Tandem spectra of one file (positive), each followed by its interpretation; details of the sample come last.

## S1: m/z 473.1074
85.0294 | 21
89.0604 | 34
249.1115 | 21
299.0568 | 34
305.2183 | 22
325.0350 | 151 <C17H9O7+>
327.0131 | 57
327.0496 | 999 <C17H11O7+>
328.0536 | 205
329.0663 | 30
343.0809 | 182 <C18H15O7+>
385.0628 | 66
425.0907 | 22
What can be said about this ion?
Tentative composition C23H21O11+. Estimated probability 0.83. tR 201 s.

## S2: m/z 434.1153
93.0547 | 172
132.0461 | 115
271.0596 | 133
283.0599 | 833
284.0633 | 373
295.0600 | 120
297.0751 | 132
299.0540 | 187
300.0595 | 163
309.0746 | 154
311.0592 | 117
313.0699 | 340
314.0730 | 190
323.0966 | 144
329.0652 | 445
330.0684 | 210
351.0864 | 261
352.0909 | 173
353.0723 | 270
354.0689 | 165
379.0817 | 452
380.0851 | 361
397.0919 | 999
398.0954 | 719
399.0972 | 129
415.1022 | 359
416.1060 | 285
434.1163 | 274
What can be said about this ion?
Likely metal adduct ion. Estimated probability 0.66. tR 177 s.

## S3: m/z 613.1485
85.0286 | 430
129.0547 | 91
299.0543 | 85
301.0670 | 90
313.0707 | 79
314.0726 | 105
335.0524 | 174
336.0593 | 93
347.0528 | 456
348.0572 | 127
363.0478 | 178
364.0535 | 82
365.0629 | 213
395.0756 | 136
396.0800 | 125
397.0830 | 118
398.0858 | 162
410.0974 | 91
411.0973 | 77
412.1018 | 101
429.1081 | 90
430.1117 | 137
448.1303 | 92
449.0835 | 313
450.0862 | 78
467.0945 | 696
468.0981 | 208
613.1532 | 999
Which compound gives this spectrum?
Small ions: 129.0547 C6H9O3+, 85.0286 C4H5O2+. tR 182 s.

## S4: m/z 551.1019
81.0337 | 42 <C5H5O+>
85.0285 | 101 <C4H5O2+>
97.0285 | 32
105.0183 | 30
109.0285 | 64 <C6H5O2+>
127.0390 | 103 <C6H7O3+>
159.0289 | 55 <C6H7O5+>
303.0494 | 999 <C15H11O7+>
304.0527 | 193
308.0628 | 32
338.0738 | 40
350.0744 | 40
380.0843 | 54
392.0848 | 51
394.1012 | 30
406.1003 | 48
410.0953 | 47
424.1100 | 30
434.0952 | 32
448.1104 | 32
452.1056 | 42
460.1106 | 41
470.1161 | 30
478.1210 | 41
496.1318 | 97
497.1354 | 45
514.1425 | 69
515.1442 | 33
What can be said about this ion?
[M+H]+ of C24H22O15; a weak lead is Quercetin 3-O-malonylglucoside, O=C(O)CC(=O)OCC1OC(Oc2c(-c3ccc(O)c(O)c3)oc3cc(O)cc(O)c3c2=O)C(O)C(O)C1O or something close to it. This scan alone may not settle the call. Estimated probability 0.61. tR 159 s.
Chance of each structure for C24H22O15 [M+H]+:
  Quercetin 3-O-malonylglucoside, O=C(O)CC(=O)OCC1OC(Oc2c(-c3ccc(O)c(O)c3)oc3cc(O)cc(O)c3c2=O)C(O)C(O)C1O 0.61
  other 0.39

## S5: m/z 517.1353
85.0292 | 22
89.0604 | 52 <C4H9O2+>
223.0260 | 23
311.0539 | 226
312.0610 | 41
339.0500 | 320 <C18H11O7+>
340.0529 | 94
343.0818 | 134 <C18H15O7+>
353.0711 | 76 <C12H17O12+>
371.0760 | 999 <C19H15O8+>
372.0794 | 248
373.0870 | 22
501.1112 | 24
517.1423 | 52
What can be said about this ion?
Tentative composition C25H25O12+. Estimated probability 0.62. tR 199 s.

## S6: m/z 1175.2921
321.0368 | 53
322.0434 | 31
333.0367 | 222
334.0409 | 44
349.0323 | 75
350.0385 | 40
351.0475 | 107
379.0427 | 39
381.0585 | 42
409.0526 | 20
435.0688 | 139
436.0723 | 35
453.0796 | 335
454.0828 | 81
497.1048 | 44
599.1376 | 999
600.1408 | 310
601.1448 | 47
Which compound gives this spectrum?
Tentative composition C54H56NaO28+. Much of the strong signal is not assigned to this ion. tR 174 s.

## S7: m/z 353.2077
79.0550 | 41 <C6H7+>
80.0504 | 63 <C5H6N+>
85.0294 | 44 <C4H5O2+>
87.0554 | 616 <C3H7N2O+>
94.0653 | 241 <C6H8N+>
108.0819 | 52
138.0550 | 76 <C7H8NO2+>
151.0886 | 100
152.0710 | 136 <C8H10NO2+>
163.0393 | 97 <C9H7O3+>
171.1188 | 52
189.1299 | 42
218.0483 | 89
230.1436 | 82
237.1754 | 42
238.1836 | 48
248.1646 | 72 <C15H22NO2+>
250.1837 | 68
258.1488 | 118 <C16H20NO2+ (C2H9NO3 lost)>
260.1327 | 50
264.1998 | 46
276.1594 | 92 <C16H22NO3+ (C2H7NO2 lost)>
290.1750 | 172 <C17H24NO3+ (CH5NO2 lost)>
294.1737 | 42
309.2226 | 59
323.1518 | 46
336.1802 | 98 <C18H26NO5+ (NH3 lost)>
353.2068 | 999 <C18H29N2O5+ precursor>
Identity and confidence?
Tentative composition C18H29N2O5+. Another ion of the same compound would help confirm this. Estimated probability 0.60. tR 194 s.

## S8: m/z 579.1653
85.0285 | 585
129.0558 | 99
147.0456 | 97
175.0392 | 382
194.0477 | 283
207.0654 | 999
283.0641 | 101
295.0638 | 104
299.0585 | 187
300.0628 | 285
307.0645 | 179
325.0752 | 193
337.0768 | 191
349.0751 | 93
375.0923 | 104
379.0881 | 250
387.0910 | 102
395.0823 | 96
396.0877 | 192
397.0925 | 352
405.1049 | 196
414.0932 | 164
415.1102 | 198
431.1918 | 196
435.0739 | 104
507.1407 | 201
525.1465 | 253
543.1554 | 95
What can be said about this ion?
Small ions: 85.0285 C4H5O2+. tR 195 s.

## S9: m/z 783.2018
85.0286 | 115 <C4H5O2+>
184.0735 | 79
287.0546 | 177 <C15H11O6+>
299.0545 | 999 <C16H11O6+>
300.0580 | 183
311.0545 | 123 <C17H11O6+>
313.0697 | 59 <C17H13O6+>
323.0546 | 89 <C18H11O6+>
325.0708 | 56 <C18H13O6+>
327.0499 | 67 <C17H11O7+>
329.0654 | 697 <C17H13O7+>
330.0688 | 135
339.0501 | 67 <C18H11O7+>
339.0875 | 55 <C19H15O6+>
341.0658 | 179 <C18H13O7+>
353.0659 | 55 <C19H13O7+>
359.0772 | 49 <C18H15O8+>
367.0817 | 109 <C20H15O7+>
377.0656 | 60 <C21H13O7+>
395.0764 | 313 <C21H15O8+>
396.0797 | 73
413.0869 | 720 <C21H17O9+>
414.0903 | 208
583.1090 | 111
601.1193 | 130 <C28H25O15+>
619.1306 | 114 <C28H27O16+>
637.1411 | 270 <C28H29O17+>
638.1442 | 107
Annotation?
Likely formula C34H38O21 ([M+H]+, ion C34H39O21+). Estimated probability 0.87. tR 174 s.

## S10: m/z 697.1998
85.0286 | 273 <C4H5O2+>
287.0544 | 153 <C15H11O6+>
299.0544 | 999 <C16H11O6+>
300.0576 | 220
311.0607 | 93 <C10H15O11+>
313.0762 | 79 <C10H17O11+>
323.0613 | 106 <C11H15O11+>
327.0496 | 244 <C17H11O7+>
329.0654 | 337 <C17H13O7+>
330.0702 | 100
339.0544 | 45
341.0661 | 208 <C18H13O7+>
345.0669 | 77 <C10H17O13+>
353.0716 | 59 <C12H17O12+>
367.0804 | 131 <C20H15O7+>
395.0764 | 199 <C21H15O8+>
396.0863 | 73
403.0422 | 66
413.0874 | 307 <C21H17O9+>
414.0986 | 89
431.0982 | 114 <C21H19O10+>
497.1071 | 130
515.1179 | 248 <C25H23O12+>
516.1318 | 66
533.1291 | 448 <C25H25O13+>
534.1351 | 155
551.1427 | 154
593.2551 | 63
What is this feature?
Tentative composition C31H37O18+. Estimated probability 0.61. tR 162 s.

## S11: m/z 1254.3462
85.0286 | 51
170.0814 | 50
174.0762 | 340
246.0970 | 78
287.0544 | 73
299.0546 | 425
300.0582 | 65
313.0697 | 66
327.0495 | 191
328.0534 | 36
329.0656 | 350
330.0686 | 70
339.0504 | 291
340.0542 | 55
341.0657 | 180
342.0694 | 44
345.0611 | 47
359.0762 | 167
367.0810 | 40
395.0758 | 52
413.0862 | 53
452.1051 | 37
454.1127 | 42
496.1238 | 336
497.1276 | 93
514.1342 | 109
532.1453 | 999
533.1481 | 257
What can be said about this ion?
Small ions: 174.0762 C7H12NO4+, 170.0814 C8H12NO3+, 85.0286 C4H5O2+. tR 174 s.

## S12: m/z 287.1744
97.1023 | 13
157.0783 | 24
158.0840 | 33 <C10H10N2+•>
159.0575 | 18
165.1155 | 7
241.1734 | 7
269.1376 | 16
269.1648 | 311 <C17H21N2O+ (H2O lost)>
270.1682 | 71
287.1751 | 999 <C17H23N2O2+ precursor>
Annotation?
Tentative composition C17H23N2O2+. Estimated probability 0.52. tR 179 s.

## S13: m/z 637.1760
85.0294 | 255 <C4H5O2+>
184.0764 | 48
254.7272 | 56
287.0594 | 117
288.0620 | 83
299.0540 | 999
300.0593 | 145
313.0713 | 77 <C17H13O6+>
315.0510 | 72 <C16H11O7+>
327.0544 | 121
329.0702 | 82
339.0542 | 89
339.0913 | 174 <C12H19O11+>
349.0743 | 99
367.0874 | 258 <C13H19O12+>
381.1036 | 224 <C14H21O12+>
382.1049 | 69
395.0752 | 542 <C21H15O8+>
396.9837 | 54
409.1000 | 327
413.0874 | 809 <C21H17O9+>
414.0975 | 330
459.0989 | 193 <C15H23O16+>
462.2488 | 61
491.1255 | 115
572.3265 | 48
Annotation?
Tentative composition C29H33O16+. This scan alone may not settle the call. Estimated probability 0.78. tR 198 s.

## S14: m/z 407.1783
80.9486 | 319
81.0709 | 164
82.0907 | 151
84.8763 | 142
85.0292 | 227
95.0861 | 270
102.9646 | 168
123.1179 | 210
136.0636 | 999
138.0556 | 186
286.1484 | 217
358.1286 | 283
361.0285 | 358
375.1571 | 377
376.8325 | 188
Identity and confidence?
Small ions: 138.0556 C7H8NO2+, 95.0861 C7H11+. tR 201 s.

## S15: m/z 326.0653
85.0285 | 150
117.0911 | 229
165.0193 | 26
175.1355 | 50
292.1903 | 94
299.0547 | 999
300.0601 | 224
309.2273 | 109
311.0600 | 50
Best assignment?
Mass differences fit HCN to 299.0547. Small ions: 117.0911 C6H13O2+, 85.0285 C4H5O2+. tR 166 s.

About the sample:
Species: Zea mays with Bacillus subtilis
Instrument: Q-Exactive
Preparation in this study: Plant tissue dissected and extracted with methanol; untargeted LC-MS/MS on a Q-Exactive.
This injection: material: corn plant tissue; treatment: Bacillus subtilis inoculation; extract: methanol
Data set: Corn-Bacillus Interaction V
Tags: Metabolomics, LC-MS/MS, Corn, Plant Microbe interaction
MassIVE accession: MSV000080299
